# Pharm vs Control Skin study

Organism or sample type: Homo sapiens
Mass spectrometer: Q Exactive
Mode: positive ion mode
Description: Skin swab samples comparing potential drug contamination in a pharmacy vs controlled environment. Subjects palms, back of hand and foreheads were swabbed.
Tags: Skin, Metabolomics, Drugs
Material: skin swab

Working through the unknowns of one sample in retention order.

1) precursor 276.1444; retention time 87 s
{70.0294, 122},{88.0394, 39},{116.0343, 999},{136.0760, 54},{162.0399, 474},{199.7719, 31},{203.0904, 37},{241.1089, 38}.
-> Tentative composition C12H22NO6+.
Fragment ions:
- 162.0399: C5H8NO5+
- 136.0760: C8H10NO+
- 116.0343: C4H6NO3+
- 70.0294: C3H4NO+

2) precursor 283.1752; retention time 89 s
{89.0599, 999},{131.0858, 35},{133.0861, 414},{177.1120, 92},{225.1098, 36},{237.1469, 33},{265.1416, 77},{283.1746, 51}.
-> [M+H]+ of C12H26O7, probably Hexaethylene glycol, OCCOCCOCCOCCOCCOCCO. Likely class: Organooxygen compounds.
Structure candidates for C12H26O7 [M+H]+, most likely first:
- Hexaethylene glycol, OCCOCCOCCOCCOCCOCCO (0.82)
- not listed (0.18)
Fragment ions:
- 283.1746: precursor
- 177.1120: C8H17O4+ (*CCOCCOCCOCCO)
- 133.0861: C6H13O3+ (*CCOCCOCCO)
- 89.0599: C4H9O2+ (*CCOCCO)

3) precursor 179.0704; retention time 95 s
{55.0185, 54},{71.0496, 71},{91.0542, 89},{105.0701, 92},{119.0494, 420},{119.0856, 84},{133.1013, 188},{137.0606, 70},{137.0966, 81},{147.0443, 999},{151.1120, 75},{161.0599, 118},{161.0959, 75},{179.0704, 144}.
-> [M+H]+ of C10H10O3; a weak lead is Methyl 4-hydroxycinnamate, COC(=O)C=Cc1ccc(O)cc1 or something close to it.
Structure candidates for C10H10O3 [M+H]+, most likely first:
- Methyl 4-hydroxycinnamate, COC(=O)C=Cc1ccc(O)cc1 (0.38)
- Coniferyl aldehyde, COc1cc(C=CC=O)ccc1O (0.07)
- not listed (0.55)
Fragment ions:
- 179.0704: precursor
- 161.0599: C10H9O2+ (H2O lost)
- 147.0443: C9H7O2+ (CH4O lost)
- 137.0606: C8H9O2+ (C2H2O lost)
- 119.0494: C8H7O+ (C2H4O2 lost)
- 105.0701: C8H9+ (C2H2O3 lost)
- 91.0542: C7H7+ (C3H4O3 lost)
- 71.0496: C4H7O+
- 55.0185: C3H3O+

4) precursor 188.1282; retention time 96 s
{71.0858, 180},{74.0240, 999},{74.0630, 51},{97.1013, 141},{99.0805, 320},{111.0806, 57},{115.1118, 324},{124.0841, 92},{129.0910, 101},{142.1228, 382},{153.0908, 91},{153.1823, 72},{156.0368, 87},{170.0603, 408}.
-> [M+H]+ of C9H17NO3; best candidate, uncertain: 2-amino-4-oxononanoic acid, CCCCCC(=O)CC(N)C(=O)O. Likely class: Carboxylic acids and derivatives.
Structure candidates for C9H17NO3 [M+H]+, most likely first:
- 2-amino-4-oxononanoic acid, CCCCCC(=O)CC(N)C(=O)O (0.65)
- not listed (0.35)
Fragment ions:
- 153.0908: C9H13O2+ (H2O + NH3 lost)
- 142.1228: C8H16NO+ (CH2O2 lost)
- 129.0910: C7H13O2+ (C2H5NO lost)
- 115.1118: C7H15O+ (C2H3NO2 lost)
- 111.0806: C7H11O+ (C2H7NO2 lost)
- 99.0805: C6H11O+ (C3H7NO2 lost)
- 97.1013: C7H13+ (C2H5NO3 lost)
- 74.0240: C2H4NO2+
- 71.0858: C5H11+

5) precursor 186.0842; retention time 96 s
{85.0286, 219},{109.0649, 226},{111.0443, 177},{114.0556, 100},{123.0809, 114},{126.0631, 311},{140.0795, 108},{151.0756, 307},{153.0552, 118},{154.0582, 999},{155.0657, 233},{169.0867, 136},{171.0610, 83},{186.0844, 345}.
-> Composition C9H13O4+; not identified further. The selected precursor is its M+1 isotope peak.

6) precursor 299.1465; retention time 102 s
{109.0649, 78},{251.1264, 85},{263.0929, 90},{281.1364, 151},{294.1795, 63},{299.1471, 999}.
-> Tentative composition C13H24NaO6+.
Fragment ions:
- 299.1471: precursor
- 281.1364: C13H22NaO5+ (H2O lost)
- 251.1264: C12H20NaO4+ (CH4O2 lost)
- 109.0649: C7H9O+

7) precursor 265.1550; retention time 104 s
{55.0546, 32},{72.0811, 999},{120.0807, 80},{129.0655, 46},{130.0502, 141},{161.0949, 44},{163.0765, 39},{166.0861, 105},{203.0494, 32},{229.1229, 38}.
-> Likely Valylphenylalanine, CC(C)C(N)C(=O)NC(Cc1ccccc1)C(=O)O or a close isomer (C14H20N2O3, [M+H]+). Likely class: Carboxylic acids and derivatives.
Structure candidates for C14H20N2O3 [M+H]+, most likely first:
- Valylphenylalanine, CC(C)C(N)C(=O)NC(Cc1ccccc1)C(=O)O (0.75)
- not listed (0.25)
Fragment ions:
- 166.0861: C9H12NO2+ (C5H9NO lost)
- 130.0502: C5H8NO3+
- 129.0655: C5H9N2O2+
- 120.0807: C8H10N+
- 72.0811: C4H10N+

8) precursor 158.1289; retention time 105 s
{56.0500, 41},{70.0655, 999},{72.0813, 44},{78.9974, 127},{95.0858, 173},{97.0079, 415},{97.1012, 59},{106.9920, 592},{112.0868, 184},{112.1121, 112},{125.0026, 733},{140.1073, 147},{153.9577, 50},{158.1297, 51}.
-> Tentative composition C7H16N3O+. Much of the strong signal is not assigned to this ion.

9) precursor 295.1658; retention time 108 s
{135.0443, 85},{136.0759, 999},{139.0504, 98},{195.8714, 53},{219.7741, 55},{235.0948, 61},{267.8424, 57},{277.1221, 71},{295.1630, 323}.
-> C15H23N2O4+; most likely C15H22N2O4 as [M+H]+. No structure assigned. Likely class: Carboxylic acids and derivatives.
Structure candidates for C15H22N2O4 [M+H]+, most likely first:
- H-Tyr-Leu-OH, CC(C)CC(NC(=O)C(N)Cc1ccc(O)cc1)C(=O)O (0.06)
- H-Tyr-Ile-OH, CCC(C)C(NC(=O)C(N)Cc1ccc(O)cc1)C(=O)O (0.04)
- not listed (0.90)
Fragment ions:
- 295.1630: precursor
- 139.0504: C6H7N2O2+
- 136.0759: C8H10NO+
- 135.0443: C8H7O2+

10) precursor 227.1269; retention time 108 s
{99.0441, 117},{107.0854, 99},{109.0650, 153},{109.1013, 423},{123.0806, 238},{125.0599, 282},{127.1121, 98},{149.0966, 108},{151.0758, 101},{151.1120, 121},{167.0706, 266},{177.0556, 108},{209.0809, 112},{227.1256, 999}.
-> Fragments with one fitting formula: 167.0706 C9H11O3+, 151.1120 C10H15O+, 151.0758 C9H11O2+, 149.0966 C10H13O+, 127.1121 C8H15O+, 125.0599 C7H9O2+, 109.1013 C8H13+, 109.0650 C7H9O+, 107.0854 C8H11+, 99.0441 C5H7O2+.

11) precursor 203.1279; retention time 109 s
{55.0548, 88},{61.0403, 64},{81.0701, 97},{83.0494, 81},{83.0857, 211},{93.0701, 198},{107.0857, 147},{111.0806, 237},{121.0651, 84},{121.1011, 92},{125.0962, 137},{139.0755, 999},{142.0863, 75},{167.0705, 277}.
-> [M+H]+ of C10H18O4; a weak lead is Sebacic acid, O=C(O)CCCCCCCCC(=O)O or something close to it.
Structure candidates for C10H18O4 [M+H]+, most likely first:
- Sebacic acid, O=C(O)CCCCCCCCC(=O)O (0.43)
- not listed (0.57)
Fragment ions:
- 139.0755: C8H11O2+ (C2H8O2 lost)
- 125.0962: C8H13O+ (C2H6O3 lost)
- 121.1011: C9H13+ (CH6O4 lost)
- 121.0651: C8H9O+ (C2H10O3 lost)
- 111.0806: C7H11O+ (C3H8O3 lost)
- 107.0857: C8H11+ (C2H8O4 lost)
- 93.0701: C7H9+
- 83.0857: C6H11+
- 83.0494: C5H7O+
- 81.0701: C6H9+
- 55.0548: C4H7+

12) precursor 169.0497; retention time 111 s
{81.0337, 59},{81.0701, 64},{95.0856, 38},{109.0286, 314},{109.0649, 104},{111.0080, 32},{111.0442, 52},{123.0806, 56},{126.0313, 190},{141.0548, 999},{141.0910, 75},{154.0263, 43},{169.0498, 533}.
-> C8H9O4+; most likely C8H8O4 as [M+H]+. No structure assigned.
Structure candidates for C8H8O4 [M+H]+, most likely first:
- 2,6-Dimethoxyquinone, COC1=CC(=O)C=C(OC)C1=O (0.30)
- 2,5-Dimethoxy-1,4-benzoquinone, COC1=CC(=O)C(OC)=CC1=O (0.17)
- 4,5-dimethoxycyclohexa-3,5-diene-1,2-dione, COC1=CC(=O)C(=O)C=C1OC (0.09)
- 3,5-dimethoxycyclohexa-3,5-diene-1,2-dione, COC1=CC(=O)C(=O)C(OC)=C1 (0.05)
- not listed (0.39)
Fragment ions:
- 169.0498: precursor
- 141.0548: C7H9O3+ (CO lost)
- 126.0313: C6H6O3+•
- 111.0442: C6H7O2+ (C2H2O2 lost)
- 109.0286: C6H5O2+ (C2H4O2 lost)
- 81.0701: C6H9+ (C2O4 lost)
- 81.0337: C5H5O+ (C3H4O3 lost)

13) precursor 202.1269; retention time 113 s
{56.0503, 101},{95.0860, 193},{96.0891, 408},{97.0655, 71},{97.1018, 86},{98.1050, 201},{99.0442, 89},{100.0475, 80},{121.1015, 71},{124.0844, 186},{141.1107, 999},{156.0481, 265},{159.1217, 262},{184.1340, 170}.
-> Composition C9H17N2O3+; not identified further. The selected precursor is its M+1 isotope peak.

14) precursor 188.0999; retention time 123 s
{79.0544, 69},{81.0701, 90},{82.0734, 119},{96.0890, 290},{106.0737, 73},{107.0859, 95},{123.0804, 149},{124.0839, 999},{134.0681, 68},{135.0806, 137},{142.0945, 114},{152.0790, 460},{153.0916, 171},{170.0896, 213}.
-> Composition C9H15O4+; not identified further. The selected precursor is its M+1 isotope peak.

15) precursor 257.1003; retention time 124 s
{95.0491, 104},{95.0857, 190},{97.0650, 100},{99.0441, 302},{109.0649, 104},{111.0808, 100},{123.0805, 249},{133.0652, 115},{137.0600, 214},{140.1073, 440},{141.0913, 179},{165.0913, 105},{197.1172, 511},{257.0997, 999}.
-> C10H18NaO6+; most likely C10H18O6 as [M+Na]+. No structure assigned. This ion alone may not settle the call.
Fragment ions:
- 257.0997: precursor
- 165.0913: C10H13O2+ (H5NaO4 lost)
- 141.0913: C8H13O2+
- 137.0600: C8H9O2+
- 133.0652: C9H9O+
- 111.0808: C7H11O+
- 109.0649: C7H9O+
- 99.0441: C5H7O2+
- 97.0650: C6H9O+
- 95.0857: C7H11+
- 95.0491: C6H7O+

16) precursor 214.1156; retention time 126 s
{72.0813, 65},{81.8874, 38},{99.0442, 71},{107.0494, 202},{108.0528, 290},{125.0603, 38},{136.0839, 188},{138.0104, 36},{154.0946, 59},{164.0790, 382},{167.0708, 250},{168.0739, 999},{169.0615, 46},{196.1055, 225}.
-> Composition C11H17O4+; not identified further. The selected precursor is its M+1 isotope peak.

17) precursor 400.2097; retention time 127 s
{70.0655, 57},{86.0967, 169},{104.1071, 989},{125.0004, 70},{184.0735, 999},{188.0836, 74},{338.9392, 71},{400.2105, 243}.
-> Tentatively the lipid LPC 8:0;O (C16H34NO8P, [M+H]+).
Fragment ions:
- 400.2105: precursor
- 184.0735: C5H15NO4P+
- 125.0004: C2H6O4P+
- 104.1071: C5H14NO+
- 86.0967: C5H12N+
- 70.0655: C4H8N+

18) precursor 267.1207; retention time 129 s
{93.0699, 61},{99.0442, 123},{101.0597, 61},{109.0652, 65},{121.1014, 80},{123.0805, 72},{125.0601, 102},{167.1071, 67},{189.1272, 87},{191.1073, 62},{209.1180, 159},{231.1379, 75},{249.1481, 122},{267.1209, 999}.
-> C12H20NaO5+; most likely C12H20O5 as [M+Na]+. No structure assigned.
Fragment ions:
- 267.1209: precursor
- 209.1180: C12H17O3+ (H3NaO2 lost)
- 191.1073: C12H15O2+ (H5NaO3 lost)
- 167.1071: C10H15O2+
- 125.0601: C7H9O2+
- 121.1014: C9H13+
- 109.0652: C7H9O+
- 101.0597: C5H9O2+
- 99.0442: C5H7O2+
- 93.0699: C7H9+

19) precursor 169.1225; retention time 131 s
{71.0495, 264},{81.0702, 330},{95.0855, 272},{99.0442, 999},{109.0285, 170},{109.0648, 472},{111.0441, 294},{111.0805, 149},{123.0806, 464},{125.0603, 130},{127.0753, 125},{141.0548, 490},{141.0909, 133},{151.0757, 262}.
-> C10H17O2+; most likely C10H16O2 as [M+H]+. No structure assigned.
Fragment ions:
- 141.0909: C8H13O2+ (C2H4 lost)
- 127.0753: C7H11O2+ (C3H6 lost)
- 125.0603: C7H9O2+ (C3H8 lost)
- 111.0805: C7H11O+ (C3H6O lost)
- 111.0441: C6H7O2+ (C4H10 lost)
- 109.0648: C7H9O+ (C3H8O lost)
- 99.0442: C5H7O2+ (C5H10 lost)
- 95.0855: C7H11+ (C3H6O2 lost)
- 81.0702: C6H9+ (C4H8O2 lost)
- 71.0495: C4H7O+ (C6H10O lost)

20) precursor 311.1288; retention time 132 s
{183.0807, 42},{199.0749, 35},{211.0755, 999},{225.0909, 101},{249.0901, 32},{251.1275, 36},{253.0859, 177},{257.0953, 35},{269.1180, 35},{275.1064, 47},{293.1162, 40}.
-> C19H19O4+; most likely C19H18O4 as [M+H]+. No structure assigned.
Structure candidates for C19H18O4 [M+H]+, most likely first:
- O=C1CCc2ccc(O)c(c2)-c2cc(ccc2O)CCC(=O)C1 (in silico) (0.11)
- O=C1C=CC(O)Cc2ccc(O)c(c2)-c2cc(ccc2O)CC1 (0.06)
- not listed (0.83)
Fragment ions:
- 275.1064: C19H15O2+ (2 H2O lost)
- 253.0859: C16H13O3+ (C3H6O lost)
- 225.0909: C15H13O2+ (C4H6O2 lost)
- 211.0755: C14H11O2+
- 183.0807: C13H11O+

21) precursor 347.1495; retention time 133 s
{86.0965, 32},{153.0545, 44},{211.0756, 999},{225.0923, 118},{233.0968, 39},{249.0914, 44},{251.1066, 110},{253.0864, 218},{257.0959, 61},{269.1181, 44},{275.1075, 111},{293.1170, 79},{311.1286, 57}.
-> [M+H]+ of C19H22O6; a weak lead is Oc1ccc2cc1-c1cc(ccc1O)CC(O)C(O)CC(O)C(O)C2 or something close to it.
Structure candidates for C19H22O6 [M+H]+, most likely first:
- Oc1ccc2cc1-c1cc(ccc1O)CC(O)C(O)CC(O)C(O)C2 (0.35)
- Oc1ccc2cc1-c1cc(ccc1O)CC(O)C(O)C(O)CC(O)C2 (0.11)
- not listed (0.54)
Fragment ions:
- 311.1286: C19H19O4+ (2 H2O lost)
- 293.1170: C19H17O3+ (3 H2O lost)
- 275.1075: C19H15O2+ (H8O4 lost)
- 269.1181: C17H17O3+ (C2H6O3 lost)
- 257.0959: C19H13O+ (H10O5 lost)
- 253.0864: C16H13O3+ (C3H10O3 lost)
- 251.1066: C17H15O2+ (C2H8O4 lost)
- 249.0914: C17H13O2+ (C2H10O4 lost)
- 211.0756: C14H11O2+
- 153.0545: C8H9O3+

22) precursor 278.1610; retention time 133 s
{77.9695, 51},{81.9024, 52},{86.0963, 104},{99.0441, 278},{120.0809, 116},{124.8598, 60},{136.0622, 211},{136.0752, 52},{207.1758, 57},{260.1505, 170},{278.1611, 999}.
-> Tentative composition C12H24NO6+. A better scan would help confirm this.
Fragment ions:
- 278.1611: precursor
- 260.1505: C12H22NO5+ (H2O lost)
- 99.0441: C5H7O2+

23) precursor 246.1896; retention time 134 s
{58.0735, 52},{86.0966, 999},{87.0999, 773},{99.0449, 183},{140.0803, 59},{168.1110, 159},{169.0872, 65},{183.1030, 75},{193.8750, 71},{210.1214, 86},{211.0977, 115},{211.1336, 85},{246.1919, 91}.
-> Tentative composition C12H25N2O3+. The selected precursor is its M+1 isotope peak.

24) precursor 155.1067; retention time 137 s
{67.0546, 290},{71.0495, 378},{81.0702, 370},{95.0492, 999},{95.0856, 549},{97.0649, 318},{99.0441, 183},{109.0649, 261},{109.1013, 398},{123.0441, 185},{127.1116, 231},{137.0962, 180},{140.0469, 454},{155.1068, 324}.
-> C9H15O2+; most likely C9H14O2 as [M+H]+. No structure assigned.
Fragment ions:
- 155.1068: precursor
- 137.0962: C9H13O+ (H2O lost)
- 127.1116: C8H15O+ (CO lost)
- 109.1013: C8H13+ (CH2O2 lost)
- 109.0649: C7H9O+ (C2H6O lost)
- 99.0441: C5H7O2+ (C4H8 lost)
- 97.0649: C6H9O+ (C3H6O lost)
- 95.0856: C7H11+ (C2H4O2 lost)
- 95.0492: C6H7O+ (C3H8O lost)
- 81.0702: C6H9+ (C3H6O2 lost)
- 71.0495: C4H7O+ (C5H8O lost)
- 67.0546: C5H7+ (C4H8O2 lost)

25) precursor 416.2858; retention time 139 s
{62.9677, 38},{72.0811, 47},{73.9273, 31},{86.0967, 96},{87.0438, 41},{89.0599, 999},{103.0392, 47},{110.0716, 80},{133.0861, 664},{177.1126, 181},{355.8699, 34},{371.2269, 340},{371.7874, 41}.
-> C18H42NO9+; most likely C18H38O9 as [M+NH4]+. No structure assigned. Likely class: Organooxygen compounds.
Structure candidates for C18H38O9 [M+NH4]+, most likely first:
- 3,6,9,12,15,18,21,24-octaoxahexacosan-1-ol, CCOCCOCCOCCOCCOCCOCCOCCOCCO (0.41)
- not listed (0.59)
Fragment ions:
- 371.2269: C16H35O9+ (C2H7N lost)
- 177.1126: C8H17O4+
- 133.0861: C6H13O3+
- 103.0392: C4H7O3+
- 89.0599: C4H9O2+
- 87.0438: C4H7O2+

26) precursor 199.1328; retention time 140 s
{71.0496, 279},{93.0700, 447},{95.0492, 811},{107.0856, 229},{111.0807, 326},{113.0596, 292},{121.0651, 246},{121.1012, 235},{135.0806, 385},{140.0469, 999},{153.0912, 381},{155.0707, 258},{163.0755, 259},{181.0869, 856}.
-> C11H19O3+; most likely C11H18O3 as [M+H]+. No structure assigned.
Fragment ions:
- 155.0707: C8H11O3+ (C3H8 lost)
- 153.0912: C9H13O2+ (C2H6O lost)
- 135.0806: C9H11O+ (C2H8O2 lost)
- 121.1012: C9H13+ (C2H6O3 lost)
- 121.0651: C8H9O+ (C3H10O2 lost)
- 113.0596: C6H9O2+ (C5H10O lost)
- 111.0807: C7H11O+ (C4H8O2 lost)
- 107.0856: C8H11+ (C3H8O3 lost)
- 95.0492: C6H7O+
- 93.0700: C7H9+
- 71.0496: C4H7O+

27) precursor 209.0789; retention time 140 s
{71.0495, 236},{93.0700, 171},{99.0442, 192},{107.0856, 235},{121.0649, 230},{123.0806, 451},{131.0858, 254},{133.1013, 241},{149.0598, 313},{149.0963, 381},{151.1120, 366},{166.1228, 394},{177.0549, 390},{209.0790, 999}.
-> Tentative composition C9H14NaO4+. This ion alone may not settle the call.
Fragment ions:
- 209.0790: precursor
- 149.0598: C9H9O2+ (H5NaO2 lost)
- 121.0649: C8H9O+ (CH5NaO3 lost)
- 107.0856: C8H11+
- 99.0442: C5H7O2+
- 93.0700: C7H9+
- 71.0495: C4H7O+

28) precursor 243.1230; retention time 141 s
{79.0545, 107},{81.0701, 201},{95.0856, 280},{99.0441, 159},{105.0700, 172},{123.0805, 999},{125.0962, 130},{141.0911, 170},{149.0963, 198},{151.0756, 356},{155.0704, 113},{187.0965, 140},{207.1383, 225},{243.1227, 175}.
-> C12H19O5+; most likely C12H18O5 as [M+H]+. No structure assigned.
Fragment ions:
- 243.1227: precursor
- 187.0965: C9H15O4+ (C3H4O lost)
- 155.0704: C8H11O3+ (C4H8O2 lost)
- 151.0756: C9H11O2+ (C3H8O3 lost)
- 149.0963: C10H13O+ (C2H6O4 lost)
- 141.0911: C8H13O2+
- 125.0962: C8H13O+
- 105.0700: C8H9+
- 99.0441: C5H7O2+
- 95.0856: C7H11+
- 81.0701: C6H9+
- 79.0545: C6H7+

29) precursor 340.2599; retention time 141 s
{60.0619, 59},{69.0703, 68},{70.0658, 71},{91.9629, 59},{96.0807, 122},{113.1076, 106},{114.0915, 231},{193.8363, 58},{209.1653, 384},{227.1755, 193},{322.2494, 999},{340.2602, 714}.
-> [M+H]+ of C18H33N3O3, probably O=C1CCCCCNC(=O)CCCCCNC(=O)CCCCCN1. Likely class: Lactams.
Structure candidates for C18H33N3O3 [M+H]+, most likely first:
- O=C1CCCCCNC(=O)CCCCCNC(=O)CCCCCN1 (0.74)
- not listed (0.26)
Fragment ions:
- 340.2602: precursor
- 322.2494: C18H32N3O2+ (H2O lost)
- 227.1755: C12H23N2O2+
- 209.1653: C12H21N2O+
- 114.0915: C6H12NO+
- 113.1076: C6H13N2+
- 96.0807: C6H10N+
- 70.0658: C4H8N+
- 69.0703: C5H9+
